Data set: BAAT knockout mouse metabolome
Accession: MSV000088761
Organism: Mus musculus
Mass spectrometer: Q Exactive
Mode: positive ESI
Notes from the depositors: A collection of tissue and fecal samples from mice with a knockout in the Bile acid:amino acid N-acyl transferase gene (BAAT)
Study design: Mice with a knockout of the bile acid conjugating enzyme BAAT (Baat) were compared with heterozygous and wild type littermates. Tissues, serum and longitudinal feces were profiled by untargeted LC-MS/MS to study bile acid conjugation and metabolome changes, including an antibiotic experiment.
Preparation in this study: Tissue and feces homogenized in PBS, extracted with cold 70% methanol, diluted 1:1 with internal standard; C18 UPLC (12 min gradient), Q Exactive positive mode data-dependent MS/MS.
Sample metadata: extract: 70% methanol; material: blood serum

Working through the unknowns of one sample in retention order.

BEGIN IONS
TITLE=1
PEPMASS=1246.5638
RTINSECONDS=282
50.030 4
55.054 6 C4H7+
56.050 18 C3H6N+
60.045 7 C2H6NO+
69.070 14 C5H9+
70.065 100 C4H8N+
72.081 17 C4H10N+
83.060 15 C4H7N2+
84.044 24 C4H6NO+
84.081 82 C5H10N+
86.096 97 C5H12N+
87.100 6
91.054 6 C7H7+
93.045 10 C5H5N2+
102.055 8 C4H8NO2+
103.054 6 C8H7+
110.071 61 C5H8N3+
110.097 5 C7H12N+
120.081 49 C8H10N+
129.102 22 C6H13N2O+
134.882 5
136.076 17 C8H10NO+
141.102 5 C7H13N2O+
293.025 5
469.149 6
802.553 6
END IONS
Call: Tentative composition C63H77N13NaO13+. Another ion of the same compound would help confirm this.

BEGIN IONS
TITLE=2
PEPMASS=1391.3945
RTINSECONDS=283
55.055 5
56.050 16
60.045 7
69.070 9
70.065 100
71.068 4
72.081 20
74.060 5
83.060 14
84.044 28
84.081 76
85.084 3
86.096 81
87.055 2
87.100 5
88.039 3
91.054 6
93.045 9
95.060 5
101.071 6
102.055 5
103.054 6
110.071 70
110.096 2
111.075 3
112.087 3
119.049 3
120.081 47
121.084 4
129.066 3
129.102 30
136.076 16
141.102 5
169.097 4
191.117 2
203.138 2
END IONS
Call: By mass alone: 136.076 C8H10NO+, 129.102 C6H13N2O+, 120.081 C8H10N+, 110.071 C5H8N3+, 103.054 C8H7+, 101.071 C4H9N2O+, 93.045 C5H5N2+, 91.054 C7H7+, 86.096 C5H12N+, 84.081 C5H10N+, 84.044 C4H6NO+, 83.060 C4H7N2+, 74.060 C3H8NO+, 72.081 C4H10N+, 70.065 C4H8N+, 69.070 C5H9+, 60.045 C2H6NO+, 56.050 C3H6N+, 55.055 C4H7+. Commonly read as 136.076 (tyrosine immonium), 120.081 (phenylalanine immonium), 110.071 (histidine immonium), though other structures fit. Formula: undetermined. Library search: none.

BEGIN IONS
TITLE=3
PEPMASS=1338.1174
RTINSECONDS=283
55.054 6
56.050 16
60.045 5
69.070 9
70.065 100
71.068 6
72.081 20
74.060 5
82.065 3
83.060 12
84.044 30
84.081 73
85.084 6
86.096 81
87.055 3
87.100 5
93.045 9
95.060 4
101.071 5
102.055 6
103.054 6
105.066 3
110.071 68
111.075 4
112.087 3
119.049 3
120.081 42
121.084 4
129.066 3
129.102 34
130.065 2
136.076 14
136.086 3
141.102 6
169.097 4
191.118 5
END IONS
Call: By mass alone: 136.076 C8H10NO+, 129.102 C6H13N2O+, 120.081 C8H10N+, 110.071 C5H8N3+, 103.054 C8H7+, 102.055 C4H8NO2+, 101.071 C4H9N2O+, 93.045 C5H5N2+, 86.096 C5H12N+, 84.081 C5H10N+, 84.044 C4H6NO+, 83.060 C4H7N2+, 72.081 C4H10N+, 70.065 C4H8N+, 69.070 C5H9+, 60.045 C2H6NO+, 56.050 C3H6N+, 55.054 C4H7+. Commonly read as 120.081 (phenylalanine immonium), 110.071 (histidine immonium), 86.096 (leucine or isoleucine immonium), though other structures fit. Formula: undetermined. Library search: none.

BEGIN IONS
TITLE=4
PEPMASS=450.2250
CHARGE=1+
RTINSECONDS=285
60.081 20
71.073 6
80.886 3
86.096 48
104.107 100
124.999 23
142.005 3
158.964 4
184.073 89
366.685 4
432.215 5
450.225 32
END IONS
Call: Formula candidates: C20H37NO8P+ 0.83; C25H33NNaO5+ 0.08. Top candidate: [M+H]+ of C20H36NO8P. If C20H37NO8P+: main product ions: 432.215 C20H35NO7P+, 124.999 C2H6O4P+, 104.107 C5H14NO+, 86.096 C5H12N+, 60.081 C3H10N+. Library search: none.

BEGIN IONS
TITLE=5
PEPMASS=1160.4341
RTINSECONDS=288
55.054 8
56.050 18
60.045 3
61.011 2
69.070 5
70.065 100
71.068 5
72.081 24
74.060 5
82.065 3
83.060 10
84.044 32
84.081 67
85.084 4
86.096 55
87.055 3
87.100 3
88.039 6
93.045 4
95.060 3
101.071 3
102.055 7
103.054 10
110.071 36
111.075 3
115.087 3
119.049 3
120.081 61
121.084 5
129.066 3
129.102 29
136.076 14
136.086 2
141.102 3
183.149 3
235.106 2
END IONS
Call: By mass alone: 136.076 C8H10NO+, 129.102 C6H13N2O+, 120.081 C8H10N+, 110.071 C5H8N3+, 103.054 C8H7+, 102.055 C4H8NO2+, 88.039 C3H6NO2+, 86.096 C5H12N+, 84.081 C5H10N+, 84.044 C4H6NO+, 83.060 C4H7N2+, 74.060 C3H8NO+, 72.081 C4H10N+, 70.065 C4H8N+, 56.050 C3H6N+, 55.054 C4H7+. Commonly read as 120.081 (phenylalanine immonium), 110.071 (histidine immonium), 86.096 (leucine or isoleucine immonium), though other structures fit. Formula: undetermined. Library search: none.

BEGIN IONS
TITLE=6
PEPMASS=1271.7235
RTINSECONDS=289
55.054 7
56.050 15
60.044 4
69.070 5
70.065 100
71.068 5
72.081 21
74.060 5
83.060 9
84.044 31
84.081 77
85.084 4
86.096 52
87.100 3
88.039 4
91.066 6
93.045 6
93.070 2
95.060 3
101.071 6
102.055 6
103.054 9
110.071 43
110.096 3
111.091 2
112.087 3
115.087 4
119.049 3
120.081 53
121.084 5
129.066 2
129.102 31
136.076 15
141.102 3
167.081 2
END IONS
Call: By mass alone: 136.076 C8H10NO+, 129.102 C6H13N2O+, 120.081 C8H10N+, 110.071 C5H8N3+, 103.054 C8H7+, 102.055 C4H8NO2+, 101.071 C4H9N2O+, 93.045 C5H5N2+, 86.096 C5H12N+, 84.081 C5H10N+, 84.044 C4H6NO+, 83.060 C4H7N2+, 74.060 C3H8NO+, 72.081 C4H10N+, 70.065 C4H8N+, 69.070 C5H9+, 56.050 C3H6N+, 55.054 C4H7+. Commonly read as 136.076 (tyrosine immonium), 120.081 (phenylalanine immonium), 110.071 (histidine immonium), though other structures fit. Formula: undetermined. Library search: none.

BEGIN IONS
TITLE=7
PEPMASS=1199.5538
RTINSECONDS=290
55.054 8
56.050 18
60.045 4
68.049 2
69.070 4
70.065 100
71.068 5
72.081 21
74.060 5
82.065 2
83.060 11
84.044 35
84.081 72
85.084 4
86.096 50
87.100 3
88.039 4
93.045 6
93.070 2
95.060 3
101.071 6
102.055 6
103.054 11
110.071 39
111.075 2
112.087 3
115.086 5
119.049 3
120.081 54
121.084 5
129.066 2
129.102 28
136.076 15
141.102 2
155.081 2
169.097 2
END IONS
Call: By mass alone: 136.076 C8H10NO+, 129.102 C6H13N2O+, 120.081 C8H10N+, 110.071 C5H8N3+, 103.054 C8H7+, 102.055 C4H8NO2+, 101.071 C4H9N2O+, 93.045 C5H5N2+, 86.096 C5H12N+, 84.081 C5H10N+, 84.044 C4H6NO+, 83.060 C4H7N2+, 72.081 C4H10N+, 70.065 C4H8N+, 56.050 C3H6N+, 55.054 C4H7+. Commonly read as 120.081 (phenylalanine immonium), 110.071 (histidine immonium), 86.096 (leucine or isoleucine immonium), though other structures fit. Formula: undetermined. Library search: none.

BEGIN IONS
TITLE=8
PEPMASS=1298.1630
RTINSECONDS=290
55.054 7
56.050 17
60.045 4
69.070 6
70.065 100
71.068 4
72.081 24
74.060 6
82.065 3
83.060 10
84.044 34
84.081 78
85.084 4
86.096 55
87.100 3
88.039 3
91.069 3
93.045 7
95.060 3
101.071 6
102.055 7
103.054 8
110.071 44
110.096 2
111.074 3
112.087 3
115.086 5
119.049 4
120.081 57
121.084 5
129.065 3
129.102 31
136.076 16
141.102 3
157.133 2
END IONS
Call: By mass alone: 136.076 C8H10NO+, 129.102 C6H13N2O+, 120.081 C8H10N+, 115.086 C5H11N2O+, 110.071 C5H8N3+, 103.054 C8H7+, 102.055 C4H8NO2+, 101.071 C4H9N2O+, 93.045 C5H5N2+, 86.096 C5H12N+, 84.081 C5H10N+, 84.044 C4H6NO+, 83.060 C4H7N2+, 74.060 C3H8NO+, 72.081 C4H10N+, 70.065 C4H8N+, 69.070 C5H9+, 56.050 C3H6N+, 55.054 C4H7+. Commonly read as 136.076 (tyrosine immonium), 120.081 (phenylalanine immonium), 110.071 (histidine immonium), though other structures fit. Formula: undetermined. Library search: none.
